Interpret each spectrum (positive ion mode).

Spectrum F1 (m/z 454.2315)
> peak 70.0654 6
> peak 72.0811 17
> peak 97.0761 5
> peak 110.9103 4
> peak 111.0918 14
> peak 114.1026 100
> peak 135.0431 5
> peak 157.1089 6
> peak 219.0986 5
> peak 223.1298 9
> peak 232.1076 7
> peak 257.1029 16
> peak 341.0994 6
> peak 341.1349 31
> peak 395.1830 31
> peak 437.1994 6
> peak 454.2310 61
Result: Tentative formulas, best first: C23H33N3NaO5+ (88% of fragment height). By mass alone: 114.1026 C5H12N3+, 111.0918 C6H11N2+, 72.0811 C4H10N+, 70.0654 C4H8N+. Elutes at 176 s.

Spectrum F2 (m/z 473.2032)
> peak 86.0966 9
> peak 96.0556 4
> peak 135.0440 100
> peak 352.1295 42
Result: Tentative formulas, best first: C23H29N4O7+ (87% of fragment height). By mass alone: 86.0966 C5H12N+. Elutes at 184 s.

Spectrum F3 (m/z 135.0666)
> peak 55.0185 3
> peak 67.0295 32 C3H3N2+
> peak 68.0246 4
> peak 68.0499 3 C4H6N+
> peak 79.0544 10
> peak 84.9271 4
> peak 91.0541 3
> peak 93.0700 5
> peak 94.0400 14 C4H4N3+
> peak 95.0490 3
> peak 102.9379 3
> peak 105.0339 2
> peak 105.0700 3
> peak 107.0491 4
> peak 107.0855 19
> peak 108.0562 2 C5H6N3+
> peak 117.0698 2
> peak 125.9533 4
> peak 135.0666 100 C6H7N4+ precursor
Result: Ion formula C6H7N4+; adduct and structure open. This scan alone may not settle the call. Elutes at 186 s.

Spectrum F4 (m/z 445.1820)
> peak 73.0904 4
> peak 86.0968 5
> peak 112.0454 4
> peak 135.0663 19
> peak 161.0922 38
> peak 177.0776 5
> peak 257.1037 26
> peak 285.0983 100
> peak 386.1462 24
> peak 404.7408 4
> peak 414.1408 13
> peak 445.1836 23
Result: Losses from the precursor: CH5N to 414.1408. By mass alone: 161.0922 C6H13N2O3+, 135.0663 C6H7N4+, 86.0968 C5H12N+. Elutes at 188 s.

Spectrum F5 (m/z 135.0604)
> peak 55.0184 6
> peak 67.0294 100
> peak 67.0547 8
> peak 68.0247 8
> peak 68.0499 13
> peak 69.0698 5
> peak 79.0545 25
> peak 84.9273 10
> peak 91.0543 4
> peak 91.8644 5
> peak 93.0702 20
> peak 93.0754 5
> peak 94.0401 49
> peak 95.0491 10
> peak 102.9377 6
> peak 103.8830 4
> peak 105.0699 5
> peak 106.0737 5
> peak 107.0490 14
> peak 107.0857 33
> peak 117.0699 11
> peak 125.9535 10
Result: No confident match or formula. Elutes at 189 s.

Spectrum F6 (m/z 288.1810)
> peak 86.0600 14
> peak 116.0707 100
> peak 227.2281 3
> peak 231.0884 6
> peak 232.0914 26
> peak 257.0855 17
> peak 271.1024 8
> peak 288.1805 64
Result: Tentative formulas, best first: C14H26NO5+ (41% of fragment height). By mass alone: 116.0707 C5H10NO2+, 86.0600 C4H8NO+. Elutes at 192 s.

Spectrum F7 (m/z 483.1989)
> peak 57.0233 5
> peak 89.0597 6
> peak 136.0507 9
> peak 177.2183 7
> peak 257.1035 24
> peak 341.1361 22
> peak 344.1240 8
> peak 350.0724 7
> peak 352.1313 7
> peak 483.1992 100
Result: By mass alone: 89.0597 C4H9O2+. Commonly read as 89.0597 (polyethylene glycol unit), though other structures fit. Elutes at 211 s.

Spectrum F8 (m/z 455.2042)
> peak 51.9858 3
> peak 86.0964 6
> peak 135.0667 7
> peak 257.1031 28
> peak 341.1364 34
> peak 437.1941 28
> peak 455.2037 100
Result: Tentative formulas, best first: C22H27N6O5+ (92% of fragment height). Top candidate: [M+H]+ of C22H26N6O5. Assuming C22H27N6O5+: fragments: 437.1941 C22H25N6O4+, 341.1364 C16H17N6O3+, 257.1031 C13H13N4O2+, 135.0667 C6H7N4+, 86.0964 C5H12N+. Losses from the precursor: H2O to 437.1941. Elutes at 216 s.

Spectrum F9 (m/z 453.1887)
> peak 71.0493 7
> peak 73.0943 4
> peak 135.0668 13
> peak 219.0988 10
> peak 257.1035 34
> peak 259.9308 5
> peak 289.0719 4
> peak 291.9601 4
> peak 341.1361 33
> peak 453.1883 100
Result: Tentative formulas, best first: C22H25N6O5+ (79% of fragment height). By mass alone: 135.0668 C6H7N4+, 71.0493 C4H7O+. Elutes at 218 s.

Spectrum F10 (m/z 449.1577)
> peak 96.0557 9 C4H6N3+
> peak 116.1068 3
> peak 121.0508 4
> peak 135.0441 29 C8H7O2+
> peak 196.0867 6 C12H10N3+
> peak 218.0927 14 C11H12N3O2+
> peak 224.0816 5 C13H10N3O+
> peak 232.0728 3
> peak 243.0878 8 C12H11N4O2+
> peak 244.1087 16 C13H14N3O2+
> peak 254.0926 10 C14H12N3O2+
> peak 271.1189 30 C14H15N4O2+
> peak 283.1185 8 C15H15N4O2+
> peak 314.1121 5
> peak 393.1562 100 C21H21N4O4+
> peak 405.1560 33
> peak 407.1750 3
> peak 418.1511 27
> peak 431.1461 6 C22H19N6O4+
> peak 432.1689 23
Result: Likely formula C22H20N6O5 ([M+H]+, ion C22H21N6O5+). This scan alone may not settle the call. Elutes at 226 s.

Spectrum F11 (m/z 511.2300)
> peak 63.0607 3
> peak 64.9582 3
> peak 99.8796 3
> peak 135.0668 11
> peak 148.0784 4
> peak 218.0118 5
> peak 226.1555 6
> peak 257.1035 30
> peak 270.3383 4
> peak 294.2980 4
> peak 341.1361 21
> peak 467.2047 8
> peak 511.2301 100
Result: Tentative formulas, best first: C25H31N6O6+ (65% of fragment height). By mass alone: 135.0668 C6H7N4+. Elutes at 235 s.

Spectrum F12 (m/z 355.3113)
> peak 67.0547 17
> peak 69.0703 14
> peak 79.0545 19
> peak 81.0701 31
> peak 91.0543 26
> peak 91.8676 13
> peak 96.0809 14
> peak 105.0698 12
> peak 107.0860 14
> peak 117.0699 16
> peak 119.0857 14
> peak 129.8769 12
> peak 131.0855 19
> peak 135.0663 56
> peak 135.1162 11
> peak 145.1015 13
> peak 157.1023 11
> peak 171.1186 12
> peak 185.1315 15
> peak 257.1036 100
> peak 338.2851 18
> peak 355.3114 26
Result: Losses from the precursor: NH3 to 338.2851. By mass alone: 145.1015 C11H13+, 135.0663 C6H7N4+, 131.0855 C10H11+, 119.0857 C9H11+, 117.0699 C9H9+, 107.0860 C8H11+, 105.0698 C8H9+, 96.0809 C6H10N+, 91.0543 C7H7+, 81.0701 C6H9+, 79.0545 C6H7+, 69.0703 C5H9+, 67.0547 C5H7+. Commonly read as 91.0543 (benzyl or tropylium), though other structures fit. Elutes at 235 s.

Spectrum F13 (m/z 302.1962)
> peak 56.0501 5 C3H6N+
> peak 86.0601 10 C4H8NO+
> peak 100.0753 3
> peak 116.0706 100 C5H10NO2+
> peak 302.1962 47 C15H28NO5+ precursor
Result: Likely formula C15H27NO5 ([M+H]+, ion C15H28NO5+). Elutes at 238 s.

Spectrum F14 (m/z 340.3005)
> peak 67.0546 19 C5H7+
> peak 79.0544 20 C6H7+
> peak 81.0701 30 C6H9+
> peak 91.0543 21 C7H7+
> peak 93.0700 22 C7H9+
> peak 95.0855 24 C7H11+
> peak 105.0697 20 C8H9+
> peak 107.0856 12 C8H11+
> peak 117.0698 18 C9H9+
> peak 119.0855 10 C9H11+
> peak 121.1014 13
> peak 129.0700 19 C10H9+
> peak 131.0855 26 C10H11+
> peak 143.0859 14 C11H11+
> peak 145.1014 17 C11H13+
> peak 157.1015 18 C12H13+
> peak 159.1174 11 C12H15+
> peak 169.1014 12 C13H13+
> peak 171.1167 21 C13H15+
> peak 183.1165 11 C14H15+
> peak 197.1324 11 C15H17+
> peak 340.3000 100 C24H38N+ precursor
Result: Best ion formula, uncertain: C24H38N+. Elutes at 240 s.

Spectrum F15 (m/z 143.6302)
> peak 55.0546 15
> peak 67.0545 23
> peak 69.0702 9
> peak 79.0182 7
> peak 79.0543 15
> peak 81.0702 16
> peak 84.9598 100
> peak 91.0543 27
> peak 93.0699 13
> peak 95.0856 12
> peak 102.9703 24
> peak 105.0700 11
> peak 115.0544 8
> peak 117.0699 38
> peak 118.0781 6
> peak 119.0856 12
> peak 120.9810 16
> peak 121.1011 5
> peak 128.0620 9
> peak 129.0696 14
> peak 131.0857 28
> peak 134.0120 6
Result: Unknown. Elutes at 244 s.

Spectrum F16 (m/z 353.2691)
> peak 55.0548 21 C4H7+
> peak 57.0341 18 C3H5O+
> peak 67.0546 36 C5H7+
> peak 69.0703 23 C5H9+
> peak 79.0545 26 C6H7+
> peak 81.0701 100 C6H9+
> peak 83.0856 31 C6H11+
> peak 93.0700 40 C7H9+
> peak 95.0856 72 C7H11+
> peak 97.0649 18 C6H9O+
> peak 107.0856 30 C8H11+
> peak 109.0649 53 C7H9O+
> peak 109.1013 31 C8H13+
> peak 121.1012 29
> peak 133.1016 16 C10H13+
> peak 135.0440 29 C8H7O2+
> peak 135.1170 21 C10H15+
> peak 136.0475 16
> peak 149.1326 19 C11H17+
> peak 261.2217 42 C18H29O+
> peak 279.2317 19 C18H31O2+
> peak 353.2692 39 C21H37O4+ precursor
Result: A weak lead: MG 18:3, C21H36O4, [M+H]+. Elutes at 248 s.

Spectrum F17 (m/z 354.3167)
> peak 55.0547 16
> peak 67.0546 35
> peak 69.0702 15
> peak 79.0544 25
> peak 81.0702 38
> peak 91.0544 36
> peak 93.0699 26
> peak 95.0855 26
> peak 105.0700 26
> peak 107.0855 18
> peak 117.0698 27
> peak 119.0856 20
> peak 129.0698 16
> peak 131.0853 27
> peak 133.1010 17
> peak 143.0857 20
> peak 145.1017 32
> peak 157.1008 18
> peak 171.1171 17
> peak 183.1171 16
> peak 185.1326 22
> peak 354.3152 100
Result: Tentative formulas, best first: C25H40N+ (100% of fragment height). Top candidate: [M+H]+ of C25H39N. Assuming C25H40N+: fragment formulas: 185.1326 C14H17+, 183.1171 C14H15+, 171.1171 C13H15+, 157.1008 C12H13+, 145.1017 C11H13+, 143.0857 C11H11+, 133.1010 C10H13+, 131.0853 C10H11+, 129.0698 C10H9+, 119.0856 C9H11+, 117.0698 C9H9+, 107.0855 C8H11+, 105.0700 C8H9+, 95.0855 C7H11+, 93.0699 C7H9+, 91.0544 C7H7+, 81.0702 C6H9+, 79.0544 C6H7+, 69.0702 C5H9+, 67.0546 C5H7+, 55.0547 C4H7+. Elutes at 253 s.

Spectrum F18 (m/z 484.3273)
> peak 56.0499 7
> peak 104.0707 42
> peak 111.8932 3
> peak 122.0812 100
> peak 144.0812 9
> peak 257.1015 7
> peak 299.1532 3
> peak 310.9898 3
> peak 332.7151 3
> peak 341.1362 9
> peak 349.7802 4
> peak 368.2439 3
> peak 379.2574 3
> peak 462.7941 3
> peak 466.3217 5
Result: Tentative formulas, best first: C26H46NO7+ (64% of fragment height). Assuming C26H46NO7+: main product ions: 257.1015 C12H17O6+, 144.0812 C10H10N+, 122.0812 C4H12NO3+, 104.0707 C4H10NO2+, 56.0499 C3H6N+. Elutes at 266 s.

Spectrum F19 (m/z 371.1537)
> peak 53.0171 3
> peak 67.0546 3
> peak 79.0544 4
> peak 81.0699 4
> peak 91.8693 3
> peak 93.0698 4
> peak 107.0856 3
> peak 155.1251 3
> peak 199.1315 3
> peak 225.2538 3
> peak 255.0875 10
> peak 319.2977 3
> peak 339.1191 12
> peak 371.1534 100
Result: By mass alone: 107.0856 C8H11+, 93.0698 C7H9+, 81.0699 C6H9+, 79.0544 C6H7+, 67.0546 C5H7+. Elutes at 271 s.

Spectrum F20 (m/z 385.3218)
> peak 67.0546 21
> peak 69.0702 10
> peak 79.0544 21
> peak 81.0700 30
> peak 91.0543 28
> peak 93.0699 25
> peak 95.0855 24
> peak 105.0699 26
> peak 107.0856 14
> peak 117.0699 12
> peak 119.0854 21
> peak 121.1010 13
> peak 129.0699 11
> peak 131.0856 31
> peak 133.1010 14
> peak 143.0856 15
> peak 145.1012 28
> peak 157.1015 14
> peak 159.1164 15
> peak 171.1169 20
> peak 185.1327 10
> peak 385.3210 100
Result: Tentative formulas, best first: C25H41N2O+ (100% of fragment height). Top candidate: [M+H]+ of C25H40N2O. Assuming C25H41N2O+: main product ions: 185.1327 C14H17+, 171.1169 C13H15+, 159.1164 C12H15+, 157.1015 C12H13+, 145.1012 C11H13+, 143.0856 C11H11+, 133.1010 C10H13+, 131.0856 C10H11+, 129.0699 C10H9+, 119.0854 C9H11+, 117.0699 C9H9+, 107.0856 C8H11+, 105.0699 C8H9+, 95.0855 C7H11+, 93.0699 C7H9+, 91.0543 C7H7+, 81.0700 C6H9+, 79.0544 C6H7+, 69.0702 C5H9+, 67.0546 C5H7+. Elutes at 286 s.

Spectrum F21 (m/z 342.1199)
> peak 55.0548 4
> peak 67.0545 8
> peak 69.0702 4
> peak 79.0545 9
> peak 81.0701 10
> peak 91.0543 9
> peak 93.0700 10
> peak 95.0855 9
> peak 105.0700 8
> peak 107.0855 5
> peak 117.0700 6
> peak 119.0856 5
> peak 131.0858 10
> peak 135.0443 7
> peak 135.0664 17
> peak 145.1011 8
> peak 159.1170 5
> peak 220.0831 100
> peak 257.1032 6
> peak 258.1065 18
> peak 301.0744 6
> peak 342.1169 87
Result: Tentative formulas, best first: C16H16N5O4+ (89% of fragment height). Top candidate: [M+H]+ of C16H15N5O4. Assuming C16H16N5O4+: fragments: 257.1032 C13H13N4O2+, 220.0831 C9H10N5O2+, 145.1011 C11H13+, 135.0664 C6H7N4+, 135.0443 C8H7O2+, 131.0858 C10H11+, 119.0856 C9H11+, 117.0700 C9H9+, 107.0855 C8H11+, 105.0700 C8H9+, 95.0855 C7H11+, 93.0700 C7H9+, 91.0543 C7H7+, 81.0701 C6H9+, 79.0545 C6H7+, 69.0702 C5H9+, 67.0545 C5H7+, 55.0548 C4H7+. Elutes at 288 s.

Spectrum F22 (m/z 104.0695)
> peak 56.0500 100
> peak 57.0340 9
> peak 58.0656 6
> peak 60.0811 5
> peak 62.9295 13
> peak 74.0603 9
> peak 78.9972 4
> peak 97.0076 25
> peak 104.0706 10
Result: By mass alone: 74.0603 C3H8NO+, 58.0656 C3H8N+, 57.0340 C3H5O+, 56.0500 C3H6N+. Elutes at 302 s.

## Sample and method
Source given for the study: environmental samples
Mass spectrometer: Q Exactive
Study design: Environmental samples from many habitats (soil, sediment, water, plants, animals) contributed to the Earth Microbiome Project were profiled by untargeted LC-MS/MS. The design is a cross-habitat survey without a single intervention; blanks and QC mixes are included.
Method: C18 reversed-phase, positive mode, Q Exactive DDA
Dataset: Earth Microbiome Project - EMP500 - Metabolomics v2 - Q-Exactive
